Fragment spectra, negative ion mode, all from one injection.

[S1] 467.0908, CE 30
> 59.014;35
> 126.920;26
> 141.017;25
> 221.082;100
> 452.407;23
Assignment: Formula candidates: C23H19N2O7S- (52% of fragment height). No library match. The spectrum may be mixed. Eluted at 47 s.

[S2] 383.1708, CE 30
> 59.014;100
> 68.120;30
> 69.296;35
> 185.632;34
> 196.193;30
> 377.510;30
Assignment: Tentative composition C19H27O8-. Another ion of the same compound would help confirm this. The spectrum may be mixed. Eluted at 53 s.

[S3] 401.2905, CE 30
> 59.014;100 <C2H3O2->
> 70.711;13
> 113.061;19 <C6H9O2->
> 308.296;13
Assignment: Likely formula C22H42O6 ([M-H]-, ion C22H41O6-). (p = 0.90). Eluted at 66 s.

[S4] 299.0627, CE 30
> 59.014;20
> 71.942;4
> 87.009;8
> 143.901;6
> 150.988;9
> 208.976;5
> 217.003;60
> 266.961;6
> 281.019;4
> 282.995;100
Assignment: Formula: undetermined. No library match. The spectrum may be mixed. Eluted at 69 s.

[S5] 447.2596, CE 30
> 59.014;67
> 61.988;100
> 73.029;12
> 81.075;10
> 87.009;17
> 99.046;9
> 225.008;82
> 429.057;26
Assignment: Tentative composition C22H39O9-. Another ion of the same compound would help confirm this. Much of the strong signal is not assigned to this ion. The spectrum may be mixed. Eluted at 74 s.

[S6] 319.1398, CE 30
> 59.014;100 <C2H3O2->
> 78.079;15
> 96.948;15
> 176.120;14 <C12H16O-•>
> 236.972;18
> 303.092;15
Assignment: Tentative composition C14H23O8-. Another ion of the same compound would help confirm this. (p = 0.89) The spectrum may be mixed. Eluted at 88 s.

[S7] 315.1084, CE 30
> 56.048;22
> 59.014;100 <C2H3O2->
> 71.050;22 <C4H7O->
> 87.009;26 <C3H3O3->
> 91.022;60
> 238.951;20
Assignment: Tentative composition C14H19O8-. Another ion of the same compound would help confirm this. (p = 0.80) The spectrum may be mixed. Eluted at 92 s.

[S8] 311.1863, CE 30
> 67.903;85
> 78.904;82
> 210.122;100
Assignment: Tentative composition C17H27O5-. Another ion of the same compound would help confirm this. The spectrum may be mixed. Eluted at 100 s.

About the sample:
Source: Caenorhabditis elegans
Acquired on: Thermo Orbitrap ID-X Tribrid
Material: whole worms (day 1 adults)
Genotype: osm-8(dr170) mutant
Time: day 1 adult
Medium: NGM plates with OP50, 51 mM NaCl
Method: negative mode lipidomics, C18
Run details: sample source: C.Elegans tissue
Data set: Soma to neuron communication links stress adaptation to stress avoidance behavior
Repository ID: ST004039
